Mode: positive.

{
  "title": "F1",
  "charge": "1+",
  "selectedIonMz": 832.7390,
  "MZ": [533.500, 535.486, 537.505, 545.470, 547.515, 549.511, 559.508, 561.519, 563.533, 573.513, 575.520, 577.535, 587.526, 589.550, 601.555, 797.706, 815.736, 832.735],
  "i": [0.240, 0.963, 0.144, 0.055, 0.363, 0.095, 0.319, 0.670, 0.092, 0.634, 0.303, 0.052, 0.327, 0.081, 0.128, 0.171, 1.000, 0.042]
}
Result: Best ion formula, uncertain: C52H98NO6+. Eluted at 27.1 min.

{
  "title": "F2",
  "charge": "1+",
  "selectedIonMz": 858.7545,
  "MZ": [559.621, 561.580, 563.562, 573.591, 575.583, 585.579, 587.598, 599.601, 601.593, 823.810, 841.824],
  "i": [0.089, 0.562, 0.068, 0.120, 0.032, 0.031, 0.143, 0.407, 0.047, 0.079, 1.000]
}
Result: Best ion formula, uncertain: C54H100NO6+. Eluted at 27.1 min.

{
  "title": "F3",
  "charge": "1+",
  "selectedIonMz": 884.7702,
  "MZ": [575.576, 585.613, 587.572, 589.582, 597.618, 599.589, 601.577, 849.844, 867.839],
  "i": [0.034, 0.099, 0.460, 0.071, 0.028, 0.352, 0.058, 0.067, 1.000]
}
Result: Best ion formula, uncertain: C56H102NO6+. Some main peaks are unassigned, so the spectrum may be mixed. Eluted at 27.1 min.

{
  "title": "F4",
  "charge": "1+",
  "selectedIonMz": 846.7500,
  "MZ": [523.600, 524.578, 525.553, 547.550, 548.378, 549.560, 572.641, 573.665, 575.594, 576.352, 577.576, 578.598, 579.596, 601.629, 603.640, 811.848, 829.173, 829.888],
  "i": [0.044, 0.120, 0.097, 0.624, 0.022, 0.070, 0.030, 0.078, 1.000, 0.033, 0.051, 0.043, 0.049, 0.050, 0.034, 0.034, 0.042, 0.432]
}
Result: Best ion formula, uncertain: C53H100NO6+. This scan alone may not settle the call. Eluted at 27.1 min.

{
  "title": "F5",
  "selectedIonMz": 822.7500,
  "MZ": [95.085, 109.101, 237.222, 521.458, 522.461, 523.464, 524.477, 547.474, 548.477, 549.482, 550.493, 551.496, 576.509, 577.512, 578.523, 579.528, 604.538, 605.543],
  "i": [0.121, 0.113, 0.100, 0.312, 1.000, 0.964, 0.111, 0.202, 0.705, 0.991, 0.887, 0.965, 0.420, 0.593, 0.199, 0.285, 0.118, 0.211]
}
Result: Best ion formula, uncertain: C51H100NO6+. This scan alone may not settle the call. Eluted at 27.2 min.

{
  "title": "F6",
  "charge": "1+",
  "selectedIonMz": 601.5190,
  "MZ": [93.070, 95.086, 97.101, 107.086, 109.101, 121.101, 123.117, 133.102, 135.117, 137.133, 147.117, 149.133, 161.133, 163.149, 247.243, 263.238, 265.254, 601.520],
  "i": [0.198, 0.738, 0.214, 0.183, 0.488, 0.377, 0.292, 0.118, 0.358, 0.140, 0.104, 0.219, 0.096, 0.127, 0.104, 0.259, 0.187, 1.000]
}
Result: Ion C39H69O4+, likely [M+H-H2O]+ of C39H70O5; structure open. Eluted at 27.3 min.
Fragment ions: 93.070 C7H9+; 95.086 C7H11+; 97.101 C7H13+; 107.086 C8H11+; 109.101 C8H13+; 121.101 C9H13+; 123.117 C9H15+; 133.102 C10H13+; 135.117 C10H15+; 137.133 C10H17+; 147.117 C11H15+; 149.133 C11H17+; 161.133 C12H17+; 163.149 C12H19+; 247.243 C18H31+; 263.238 C18H31O+; 265.254 C18H33O+; 601.520 precursor

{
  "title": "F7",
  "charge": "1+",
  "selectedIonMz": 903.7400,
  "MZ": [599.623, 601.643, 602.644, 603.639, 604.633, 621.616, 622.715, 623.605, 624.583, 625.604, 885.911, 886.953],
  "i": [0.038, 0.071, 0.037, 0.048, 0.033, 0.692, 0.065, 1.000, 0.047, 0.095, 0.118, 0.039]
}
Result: The ion is C57H100NaO6+. This scan alone may not settle the call. Eluted at 27.4 min.

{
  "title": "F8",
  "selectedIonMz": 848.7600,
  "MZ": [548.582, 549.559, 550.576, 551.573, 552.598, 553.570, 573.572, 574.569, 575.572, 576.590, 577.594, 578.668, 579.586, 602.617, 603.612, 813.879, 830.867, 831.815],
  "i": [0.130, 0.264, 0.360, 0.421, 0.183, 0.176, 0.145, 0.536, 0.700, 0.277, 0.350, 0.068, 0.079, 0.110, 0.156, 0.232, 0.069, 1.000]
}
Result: Best ion formula, uncertain: C53H100NO6+. What was isolated is the M+2 isotope of that ion. Eluted at 27.4 min.

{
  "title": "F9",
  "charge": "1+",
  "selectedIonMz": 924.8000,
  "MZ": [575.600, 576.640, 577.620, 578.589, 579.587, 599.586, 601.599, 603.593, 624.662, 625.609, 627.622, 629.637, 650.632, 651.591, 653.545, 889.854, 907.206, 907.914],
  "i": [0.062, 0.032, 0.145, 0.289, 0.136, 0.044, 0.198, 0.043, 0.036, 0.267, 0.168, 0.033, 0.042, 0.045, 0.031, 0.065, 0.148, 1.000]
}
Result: The ion is C59H106NO6+. This scan alone may not settle the call. Eluted at 27.5 min.

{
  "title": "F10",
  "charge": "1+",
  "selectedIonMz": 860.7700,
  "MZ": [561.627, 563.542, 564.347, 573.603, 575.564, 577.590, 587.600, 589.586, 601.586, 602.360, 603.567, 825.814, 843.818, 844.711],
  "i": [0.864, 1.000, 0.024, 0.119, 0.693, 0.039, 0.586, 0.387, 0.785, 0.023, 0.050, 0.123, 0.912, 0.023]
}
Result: The ion is C54H102NO6+. This scan alone may not settle the call. Eluted at 27.5 min.

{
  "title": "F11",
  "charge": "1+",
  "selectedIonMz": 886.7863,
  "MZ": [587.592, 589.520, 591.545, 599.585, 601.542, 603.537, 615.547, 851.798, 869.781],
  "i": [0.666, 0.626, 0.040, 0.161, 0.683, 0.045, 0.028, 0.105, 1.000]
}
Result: Best ion formula, uncertain: C56H104NO6+. Class: Glycerolipids. Eluted at 27.5 min.
Fragment ions: 589.520 C38H69O4+; 601.542 C36H73O6+; 603.537 C39H71O4+; 869.781 C56H103NO5+•

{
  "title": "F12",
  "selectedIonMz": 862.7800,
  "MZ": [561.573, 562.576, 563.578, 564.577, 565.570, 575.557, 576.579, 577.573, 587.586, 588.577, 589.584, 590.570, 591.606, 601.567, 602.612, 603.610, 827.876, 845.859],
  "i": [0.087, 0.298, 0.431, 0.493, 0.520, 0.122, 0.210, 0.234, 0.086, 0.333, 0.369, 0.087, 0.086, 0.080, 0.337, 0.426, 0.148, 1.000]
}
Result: Best ion formula, uncertain: C54H102NO6+. What was isolated is the M+2 isotope of that ion. Eluted at 27.6 min.

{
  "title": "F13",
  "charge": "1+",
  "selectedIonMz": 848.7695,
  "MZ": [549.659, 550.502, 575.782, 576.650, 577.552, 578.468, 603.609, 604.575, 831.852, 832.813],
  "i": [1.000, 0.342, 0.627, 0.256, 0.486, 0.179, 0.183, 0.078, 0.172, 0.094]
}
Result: Best ion formula, uncertain: C53H102NO6+. This scan alone may not settle the call. Eluted at 27.7 min.

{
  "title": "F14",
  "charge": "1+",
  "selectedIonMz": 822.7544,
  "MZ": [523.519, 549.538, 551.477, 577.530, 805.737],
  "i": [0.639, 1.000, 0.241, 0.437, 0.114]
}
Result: The ion is C51H100NO6+. This scan alone may not settle the call. Eluted at 27.7 min.

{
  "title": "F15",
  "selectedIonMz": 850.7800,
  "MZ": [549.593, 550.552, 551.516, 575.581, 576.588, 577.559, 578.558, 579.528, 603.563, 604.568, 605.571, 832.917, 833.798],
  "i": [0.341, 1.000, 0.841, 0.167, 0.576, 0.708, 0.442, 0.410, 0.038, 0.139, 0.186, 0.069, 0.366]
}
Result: Best ion formula, uncertain: C53H102NO6+. What was isolated is the M+2 isotope of that ion. Eluted at 27.7 min.

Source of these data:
Acquired on: LTQ Velos ETD
This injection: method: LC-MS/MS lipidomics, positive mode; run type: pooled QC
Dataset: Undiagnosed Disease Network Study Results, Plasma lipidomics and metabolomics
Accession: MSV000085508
